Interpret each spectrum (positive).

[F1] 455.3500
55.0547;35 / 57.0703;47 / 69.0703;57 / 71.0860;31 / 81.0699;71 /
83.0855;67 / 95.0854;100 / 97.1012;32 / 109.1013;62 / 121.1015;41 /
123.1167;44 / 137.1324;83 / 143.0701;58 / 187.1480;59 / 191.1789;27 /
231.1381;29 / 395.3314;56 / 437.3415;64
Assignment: By mass alone: 137.1324 C10H17+, 95.0854 C7H11+, 81.0699 C6H9+. Tentative formulas, best first: C28H48NaO3+ (score 0.18, explains 94%). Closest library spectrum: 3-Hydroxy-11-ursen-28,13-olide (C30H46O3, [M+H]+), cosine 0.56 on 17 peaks; too weak to name it. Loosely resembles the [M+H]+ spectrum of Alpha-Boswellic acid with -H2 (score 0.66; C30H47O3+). RT = 518 s

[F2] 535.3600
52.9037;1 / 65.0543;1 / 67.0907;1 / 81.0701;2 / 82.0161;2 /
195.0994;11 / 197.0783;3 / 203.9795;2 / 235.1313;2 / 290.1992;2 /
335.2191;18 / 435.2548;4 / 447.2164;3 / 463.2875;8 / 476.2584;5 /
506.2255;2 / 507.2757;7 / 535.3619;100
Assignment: Best ion formula, uncertain: C29H52NaO7+. A better scan would help confirm this. (p = 0.69). RT = 505 s

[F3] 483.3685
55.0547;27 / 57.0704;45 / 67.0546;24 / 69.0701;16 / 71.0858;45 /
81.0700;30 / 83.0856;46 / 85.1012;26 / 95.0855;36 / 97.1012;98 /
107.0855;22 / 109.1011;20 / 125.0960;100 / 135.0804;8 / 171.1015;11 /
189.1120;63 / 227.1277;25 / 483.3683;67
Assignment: Best ion formula, uncertain: C28H51O6+. This ion alone may not settle the call. (p = 0.61). RT = 503 s

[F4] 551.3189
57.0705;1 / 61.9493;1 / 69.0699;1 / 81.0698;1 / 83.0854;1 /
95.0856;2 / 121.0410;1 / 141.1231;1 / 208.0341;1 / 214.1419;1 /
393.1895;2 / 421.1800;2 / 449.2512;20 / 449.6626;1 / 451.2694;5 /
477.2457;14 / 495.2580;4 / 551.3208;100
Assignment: Likely formula C28H48O9 ([M+Na]+, ion C28H48NaO9+). This ion alone may not settle the call. (p = 0.74). RT = 493 s

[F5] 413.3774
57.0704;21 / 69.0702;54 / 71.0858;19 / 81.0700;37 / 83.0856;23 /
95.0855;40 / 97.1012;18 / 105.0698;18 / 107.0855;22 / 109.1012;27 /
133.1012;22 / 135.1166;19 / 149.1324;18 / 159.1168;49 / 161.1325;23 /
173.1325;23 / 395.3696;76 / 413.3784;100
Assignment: Composition C29H49O+; not identified further. Likely class: Steroids and steroid derivatives. (p = 1.00). RT = 517 s

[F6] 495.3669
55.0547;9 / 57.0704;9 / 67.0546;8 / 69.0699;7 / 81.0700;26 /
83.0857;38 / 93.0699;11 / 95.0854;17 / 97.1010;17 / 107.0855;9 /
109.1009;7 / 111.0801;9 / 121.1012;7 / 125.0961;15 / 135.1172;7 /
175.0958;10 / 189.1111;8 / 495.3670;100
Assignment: By mass alone: 95.0854 C7H11+, 83.0857 C6H11+, 81.0700 C6H9+. Tentative formulas, best first: C29H51O6+ (score 0.38, explains 79%). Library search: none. RT = 501 s

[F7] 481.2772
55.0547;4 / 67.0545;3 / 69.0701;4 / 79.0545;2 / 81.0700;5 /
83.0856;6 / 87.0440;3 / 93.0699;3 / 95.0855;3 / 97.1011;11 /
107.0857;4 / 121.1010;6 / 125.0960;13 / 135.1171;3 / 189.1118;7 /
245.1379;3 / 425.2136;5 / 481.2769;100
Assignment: Neutral losses: C4H8 to 425.2136. Likely formula C24H42O8 ([M+Na]+, ion C24H42NaO8+). Likely class: Carboxylic acids and derivatives. This ion alone may not settle the call. (p = 0.90). RT = 484 s

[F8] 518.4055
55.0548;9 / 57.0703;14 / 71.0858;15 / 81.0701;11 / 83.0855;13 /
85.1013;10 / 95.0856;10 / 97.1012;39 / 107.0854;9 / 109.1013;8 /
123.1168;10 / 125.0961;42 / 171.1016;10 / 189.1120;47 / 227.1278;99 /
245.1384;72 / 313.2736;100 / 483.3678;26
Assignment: Neutral losses: H2O + NH3 to 483.3678. Best ion formula, uncertain: C28H56NO7+. RT = 506 s

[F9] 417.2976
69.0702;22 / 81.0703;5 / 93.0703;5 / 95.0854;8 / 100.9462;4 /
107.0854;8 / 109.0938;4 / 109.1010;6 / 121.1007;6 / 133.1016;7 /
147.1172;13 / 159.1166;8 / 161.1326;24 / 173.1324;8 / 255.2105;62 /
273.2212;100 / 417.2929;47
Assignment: Likely formula C24H42O4 ([M+Na]+, ion C24H42NaO4+). A better scan would help confirm this. (p = 0.88). RT = 514 s.
Ranked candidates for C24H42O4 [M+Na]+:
  8-hexanoyloxyoctadeca-9,12-dienoic acid, CCCCCC=CCC=CC(CCCCCCC(=O)O)OC(=O)CCCCC: 0.29
  not listed: 0.71

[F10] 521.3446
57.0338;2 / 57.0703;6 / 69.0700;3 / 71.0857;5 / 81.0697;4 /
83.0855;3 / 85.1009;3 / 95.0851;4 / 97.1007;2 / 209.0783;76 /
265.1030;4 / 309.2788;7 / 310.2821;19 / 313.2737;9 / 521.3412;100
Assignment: By mass alone: 71.0857 C5H11+, 57.0703 C4H9+. No formula scored well. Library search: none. RT = 503 s

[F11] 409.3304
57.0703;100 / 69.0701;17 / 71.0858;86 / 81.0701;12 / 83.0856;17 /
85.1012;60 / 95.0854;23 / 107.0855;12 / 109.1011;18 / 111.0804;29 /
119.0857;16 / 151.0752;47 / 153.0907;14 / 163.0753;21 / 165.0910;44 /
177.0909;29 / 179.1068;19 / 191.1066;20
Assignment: Composition C25H45O4+; not identified further. A better scan would help confirm this. (p = 0.95). RT = 515 s

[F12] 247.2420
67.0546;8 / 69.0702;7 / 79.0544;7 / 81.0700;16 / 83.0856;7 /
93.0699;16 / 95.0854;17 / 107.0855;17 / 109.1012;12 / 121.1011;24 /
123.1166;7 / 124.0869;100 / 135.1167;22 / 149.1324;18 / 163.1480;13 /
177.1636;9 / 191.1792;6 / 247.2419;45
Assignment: Composition C18H31+; not identified further. (p = 1.00). RT = 505 s.
Ranked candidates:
  octadeca-7,9,12-trien-6-ol, CCCCCC=CCC=CC=CC(O)CCCCC as [M+H-H2O]+: 0.16
  octadeca-9,12,15-trien-8-ol, CCC=CCC=CCC=CC(O)CCCCCCC as [M+H-H2O]+: 0.08
  octadeca-3,6,9,12-tetraene, CCC=CCC=CCC=CCC=CCCCCC as [M+H]+: 0.06
  not listed: 0.70

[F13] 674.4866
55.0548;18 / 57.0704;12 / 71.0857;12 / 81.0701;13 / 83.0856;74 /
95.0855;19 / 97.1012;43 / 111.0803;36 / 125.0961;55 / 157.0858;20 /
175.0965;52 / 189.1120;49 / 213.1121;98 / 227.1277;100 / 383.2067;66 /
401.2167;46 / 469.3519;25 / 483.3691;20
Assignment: Best ion formula, uncertain: C36H68NO10+. RT = 526 s

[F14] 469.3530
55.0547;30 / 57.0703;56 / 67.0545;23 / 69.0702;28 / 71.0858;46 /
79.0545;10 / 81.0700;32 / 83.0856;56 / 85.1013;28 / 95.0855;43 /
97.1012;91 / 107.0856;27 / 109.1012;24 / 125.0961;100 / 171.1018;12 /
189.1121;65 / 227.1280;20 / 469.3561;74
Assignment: By mass alone: 125.0961 C8H13O+, 97.1012 C7H13+, 83.0856 C6H11+. Tentative formulas, best first: C27H49O6+ (score 0.76, explains 100%). If right, neutral C27H48O6, [M+H]+. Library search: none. RT = 492 s

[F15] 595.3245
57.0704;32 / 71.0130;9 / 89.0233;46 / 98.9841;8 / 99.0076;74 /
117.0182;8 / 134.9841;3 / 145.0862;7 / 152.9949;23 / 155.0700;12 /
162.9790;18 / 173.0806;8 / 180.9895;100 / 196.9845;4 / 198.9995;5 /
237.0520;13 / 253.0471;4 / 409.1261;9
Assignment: Best ion formula, uncertain: C28H52O11P+. (p = 0.65). RT = 491 s

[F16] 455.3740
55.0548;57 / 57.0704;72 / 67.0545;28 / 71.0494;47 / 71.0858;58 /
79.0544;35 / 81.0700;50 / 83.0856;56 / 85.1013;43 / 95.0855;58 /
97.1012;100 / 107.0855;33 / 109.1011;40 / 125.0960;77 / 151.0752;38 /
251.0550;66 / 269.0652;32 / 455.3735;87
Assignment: Best ion formula, uncertain: C27H51O5+. Likely class: Glycerolipids. (p = 0.88). RT = 509 s

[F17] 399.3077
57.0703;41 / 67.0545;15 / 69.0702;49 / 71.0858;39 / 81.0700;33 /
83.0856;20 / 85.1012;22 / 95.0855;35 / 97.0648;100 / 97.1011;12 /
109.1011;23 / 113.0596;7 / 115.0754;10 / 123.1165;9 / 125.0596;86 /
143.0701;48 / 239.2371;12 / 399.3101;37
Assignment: Best ion formula, uncertain: C23H43O5+. (p = 0.74). RT = 503 s

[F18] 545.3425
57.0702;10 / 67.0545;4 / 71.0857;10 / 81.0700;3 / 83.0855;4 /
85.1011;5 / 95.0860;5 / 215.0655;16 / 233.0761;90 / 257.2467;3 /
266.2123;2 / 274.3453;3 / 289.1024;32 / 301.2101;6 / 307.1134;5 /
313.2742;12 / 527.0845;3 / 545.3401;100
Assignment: By mass alone: 85.1011 C6H13+, 71.0857 C5H11+, 57.0702 C4H9+. No formula scored well. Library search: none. RT = 507 s

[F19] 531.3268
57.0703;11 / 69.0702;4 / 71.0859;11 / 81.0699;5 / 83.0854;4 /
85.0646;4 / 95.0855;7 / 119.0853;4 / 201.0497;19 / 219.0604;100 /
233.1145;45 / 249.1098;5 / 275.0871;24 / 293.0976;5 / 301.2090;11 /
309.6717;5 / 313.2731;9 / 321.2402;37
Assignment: By mass alone: 95.0855 C7H11+, 71.0859 C5H11+, 57.0703 C4H9+. No formula scored well. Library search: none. RT = 499 s

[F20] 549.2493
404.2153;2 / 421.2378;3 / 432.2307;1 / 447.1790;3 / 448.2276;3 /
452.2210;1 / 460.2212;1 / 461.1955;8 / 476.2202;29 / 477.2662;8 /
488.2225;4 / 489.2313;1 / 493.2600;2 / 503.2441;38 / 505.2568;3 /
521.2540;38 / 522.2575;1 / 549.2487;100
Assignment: Neutral losses: CO to 521.2540, CH2O2 to 503.2441. Likely formula C33H32N4O4 ([M+H]+, ion C33H33N4O4+). Likely class: Tetrapyrroles and derivatives. A better scan would help confirm this. (p = 0.85). RT = 501 s.
Ranked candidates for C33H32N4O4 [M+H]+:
  C=Cc1c(C)c2cc3nc4c5c6nc(cc7[nH]c(cc1[nH]2)c(C)c7CC)C(C)=C6C(=O)OC5(O)C(=O)CCC4C3C: 0.29
  C=CC1=C(C)c2cc3[nH]c(c4c5[nH]c(cc6nc(cc1n2)C(C)=C6CC)c(C)c5C(=O)OC4=O)C(CCC=O)C3C (in silico): 0.03
  not listed: 0.68

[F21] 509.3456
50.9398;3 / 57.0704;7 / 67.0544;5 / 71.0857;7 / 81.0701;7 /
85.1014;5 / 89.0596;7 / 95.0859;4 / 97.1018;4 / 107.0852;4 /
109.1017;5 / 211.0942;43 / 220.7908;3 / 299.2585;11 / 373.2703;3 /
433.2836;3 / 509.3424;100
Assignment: Best ion formula, uncertain: C27H50NaO7+. A better scan would help confirm this. (p = 0.73). RT = 487 s

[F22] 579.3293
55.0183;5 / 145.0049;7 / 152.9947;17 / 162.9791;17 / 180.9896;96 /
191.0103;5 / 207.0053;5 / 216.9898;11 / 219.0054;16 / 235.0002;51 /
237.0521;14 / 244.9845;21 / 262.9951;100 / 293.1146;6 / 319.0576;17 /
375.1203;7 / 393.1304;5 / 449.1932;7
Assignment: Best ion formula, uncertain: C28H52O10P+. (p = 0.67). RT = 483 s

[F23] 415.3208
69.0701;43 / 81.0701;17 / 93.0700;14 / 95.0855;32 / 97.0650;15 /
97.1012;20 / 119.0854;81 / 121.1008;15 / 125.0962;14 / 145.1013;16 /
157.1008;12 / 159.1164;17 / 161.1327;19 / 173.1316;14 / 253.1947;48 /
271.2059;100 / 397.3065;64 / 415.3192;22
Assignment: Likely formula C27H42O3 ([M+H]+, ion C27H43O3+). (p = 0.78). RT = 518 s.
Ranked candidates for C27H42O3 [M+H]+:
  Smilagenone, CC1CCC2(OC1)OC1CC3C4CCC5CC(=O)CCC5(C)C4CCC3(C)C1C2C: 0.14
  CC1CCC2(OC1)OC1C(=O)C3C4CCC5CCCCC5(C)C4CCC3(C)C1C2C: 0.06
  CC1CCC2(OC1)OC1CC3C4CC(O)C5CC=CCC5(C)C4CCC3(C)C1C2C: 0.04
  CC1CCC2(OC1)OC1CC3C4CCC5CCCCC5(C)C4C(=O)CC3(C)C1C2C: 0.04
  not listed: 0.72

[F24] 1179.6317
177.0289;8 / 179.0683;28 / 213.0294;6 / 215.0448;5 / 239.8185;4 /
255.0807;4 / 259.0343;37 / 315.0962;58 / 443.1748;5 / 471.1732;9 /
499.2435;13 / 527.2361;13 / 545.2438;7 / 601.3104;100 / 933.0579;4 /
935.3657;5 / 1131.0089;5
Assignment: Likely formula C28H51O10P ([2M+Na]+, ion C56H102NaO20P2+). This ion alone may not settle the call. (p = 0.79). RT = 486 s

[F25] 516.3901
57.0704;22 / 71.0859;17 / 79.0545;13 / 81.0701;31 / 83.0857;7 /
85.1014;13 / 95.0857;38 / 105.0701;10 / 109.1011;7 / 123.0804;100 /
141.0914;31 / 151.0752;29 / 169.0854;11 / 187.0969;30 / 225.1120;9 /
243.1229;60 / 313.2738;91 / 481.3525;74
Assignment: Neutral losses: H2O + NH3 to 481.3525. Best ion formula, uncertain: C28H54NO7+. RT = 507 s

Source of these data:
Source given for the study: environmental samples
Acquired on: Q Exactive
Sample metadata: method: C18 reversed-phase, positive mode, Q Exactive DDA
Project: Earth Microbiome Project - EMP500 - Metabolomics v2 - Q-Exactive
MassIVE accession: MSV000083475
